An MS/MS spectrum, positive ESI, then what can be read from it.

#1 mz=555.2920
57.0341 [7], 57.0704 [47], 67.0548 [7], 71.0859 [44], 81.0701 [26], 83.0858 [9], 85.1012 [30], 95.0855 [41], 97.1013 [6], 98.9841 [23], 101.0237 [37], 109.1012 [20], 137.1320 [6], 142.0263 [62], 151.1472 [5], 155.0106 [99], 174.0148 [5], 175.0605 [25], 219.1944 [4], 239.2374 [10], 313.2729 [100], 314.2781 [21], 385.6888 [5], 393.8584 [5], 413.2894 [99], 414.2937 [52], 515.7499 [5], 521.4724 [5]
Probably LPI 16:0, C25H49O12P, as [M+H-H2O]+. A better scan would help confirm this. Confidence 0.72. Retention 6.3 min.
Fragment ions: 57.0341 = C3H5O+; 57.0704 = C4H9+; 67.0548 = C5H7+; 71.0859 = C5H11+; 81.0701 = C6H9+; 83.0858 = C6H11+; 85.1012 = C6H13+; 95.0855 = C7H11+; 97.1013 = C7H13+; 98.9841 = H4O4P+; 101.0237 = C4H5O3+; 109.1012 = C8H13+; 137.1320 = C10H17+; 142.0263 = C6H6O4+•; 155.0106 = C3H8O5P+; 175.0605 = C7H11O5+; 239.2374 = C16H31O+; 313.2729 = C19H37O3+; 413.2894 = C23H41O6+

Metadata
Sample origin: Mus musculus
Mass spectrometer: Q Exactive
Preparation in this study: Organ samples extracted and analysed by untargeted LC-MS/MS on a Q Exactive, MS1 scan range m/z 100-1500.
Material: thymus
Sex: female
Dataset: ABX 3D Mouse Plates 22-28
Accession: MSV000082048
